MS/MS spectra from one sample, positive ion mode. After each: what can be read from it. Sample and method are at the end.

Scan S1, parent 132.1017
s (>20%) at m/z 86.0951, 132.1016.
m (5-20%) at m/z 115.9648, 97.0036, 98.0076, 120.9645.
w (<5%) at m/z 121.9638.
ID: Composition C6H14NO2+; not identified further. This scan alone may not settle the call. RT = 6.4 min

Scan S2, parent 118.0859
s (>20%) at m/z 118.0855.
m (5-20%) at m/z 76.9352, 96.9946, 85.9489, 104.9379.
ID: Best ion formula, uncertain: C5H12NO2+. RT = 6.4 min

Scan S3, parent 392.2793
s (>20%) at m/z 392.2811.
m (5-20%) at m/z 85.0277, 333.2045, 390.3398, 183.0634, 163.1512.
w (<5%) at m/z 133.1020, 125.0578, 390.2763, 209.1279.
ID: Best ion formula, uncertain: C23H38NO4+. RT = 6.5 min

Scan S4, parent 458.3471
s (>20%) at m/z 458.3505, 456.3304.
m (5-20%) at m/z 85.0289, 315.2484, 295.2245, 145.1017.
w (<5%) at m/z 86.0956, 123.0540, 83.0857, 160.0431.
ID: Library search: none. No formula scored well. By mass alone: 145.1017 C11H13+, 86.0956 C5H12N+, 85.0289 C4H5O2+. RT = 6.5 min

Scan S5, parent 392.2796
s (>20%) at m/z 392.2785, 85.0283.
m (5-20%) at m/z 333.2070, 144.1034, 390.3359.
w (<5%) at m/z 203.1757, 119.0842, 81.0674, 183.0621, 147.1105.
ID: Composition C23H38NO4+; not identified further. RT = 6.5 min

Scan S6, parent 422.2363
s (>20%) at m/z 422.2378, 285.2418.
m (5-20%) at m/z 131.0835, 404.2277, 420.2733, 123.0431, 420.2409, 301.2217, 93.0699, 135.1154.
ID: Tentatively LTE4, CCCCCC=CCC=CC=CC=CC(SCC(N)C(=O)O)C(O)CCCC(=O)O or a related isomer (C23H37NO5S, [M+H-H2O]+). RT = 6.5 min

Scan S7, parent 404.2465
s (>20%) at m/z 404.2487 [C20H38NO5S+ precursor], 279.2310 [C18H31O2+], 359.1873 [C18H31O5S+ (loss of C2H7N)].
m (5-20%) at m/z 81.0697 [C6H9+], 126.0217 [C2H8NO3S+], 280.2317, 149.1333 [C11H17+], 151.1128, 107.0887, 277.2154 [C18H29O2+].
ID: Best ion formula, uncertain: C20H38NO5S+. Estimated probability 0.59. RT = 6.5 min

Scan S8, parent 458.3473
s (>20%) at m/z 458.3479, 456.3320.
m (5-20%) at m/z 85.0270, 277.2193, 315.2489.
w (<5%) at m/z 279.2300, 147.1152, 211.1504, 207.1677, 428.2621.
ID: Best ion formula, uncertain: C25H48NO6+. This scan alone may not settle the call. RT = 6.5 min

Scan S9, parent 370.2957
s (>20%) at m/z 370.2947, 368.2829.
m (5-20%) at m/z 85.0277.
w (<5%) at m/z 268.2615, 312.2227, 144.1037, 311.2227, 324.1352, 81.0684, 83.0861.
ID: Best ion formula, uncertain: C21H40NO4+. RT = 6.5 min

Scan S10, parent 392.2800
s (>20%) at m/z 392.2793 [C23H38NO4+ precursor], 85.0279 [C4H5O2+].
m (5-20%) at m/z 333.2038, 109.1015 [C8H13+], 183.0634, 147.1169 [C11H15+], 390.3401, 119.0878.
w (<5%) at m/z 267.1588 [C15H23O4+], 268.1846.
ID: Best ion formula, uncertain: C23H38NO4+. Estimated probability 0.84. RT = 6.5 min

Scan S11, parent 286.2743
s (>20%) at m/z 268.2634 [C17H34NO+ (loss of H2O)], 269.2671.
m (5-20%) at m/z 238.2518 [C16H32N+ (loss of CH4O2)], 81.0699 [C6H9+], 250.2581, 251.2551, 167.1439.
w (<5%) at m/z 272.1496, 133.1059, 267.1743.
ID: Likely formula C17H35NO2 ([M+H]+, ion C17H36NO2+). Estimated probability 0.80. RT = 6.5 min

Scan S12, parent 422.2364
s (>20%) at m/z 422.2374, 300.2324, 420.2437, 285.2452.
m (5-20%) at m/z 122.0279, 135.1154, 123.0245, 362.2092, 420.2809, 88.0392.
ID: Tentatively LTE4, CCCCCC=CCC=CC=CC=CC(SCC(N)C(=O)O)C(O)CCCC(=O)O or a related isomer (C23H37NO5S, [M+H-H2O]+). RT = 6.5 min

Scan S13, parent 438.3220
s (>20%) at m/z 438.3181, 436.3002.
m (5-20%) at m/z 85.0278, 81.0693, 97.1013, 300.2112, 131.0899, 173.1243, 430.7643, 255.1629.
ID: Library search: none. No formula scored well. By mass alone: 97.1013 C7H13+, 85.0278 C4H5O2+, 81.0693 C6H9+. RT = 6.5 min

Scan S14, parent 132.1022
s (>20%) at m/z 86.0962 [C5H12N+ (loss of CH2O2)], 132.0998, 113.9645.
m (5-20%) at m/z 97.0062.
ID: Likely formula C6H13NO2 ([M+H]+, ion C6H14NO2+). Estimated probability 0.89. RT = 6.5 min.
Chance of each structure for C6H13NO2 [M+H]+: 0.30 Leucine, CC(C)CC(N)C(=O)O; 0.04 Isoleucine, CCC(C)C(N)C(=O)O; 0.66 not listed

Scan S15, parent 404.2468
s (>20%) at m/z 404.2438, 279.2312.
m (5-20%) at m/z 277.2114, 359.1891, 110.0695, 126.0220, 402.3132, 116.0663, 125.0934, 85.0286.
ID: Best ion formula, uncertain: C20H38NO5S+. RT = 6.5 min

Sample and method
Sample origin: Mus musculus
Instrument: maXis
Study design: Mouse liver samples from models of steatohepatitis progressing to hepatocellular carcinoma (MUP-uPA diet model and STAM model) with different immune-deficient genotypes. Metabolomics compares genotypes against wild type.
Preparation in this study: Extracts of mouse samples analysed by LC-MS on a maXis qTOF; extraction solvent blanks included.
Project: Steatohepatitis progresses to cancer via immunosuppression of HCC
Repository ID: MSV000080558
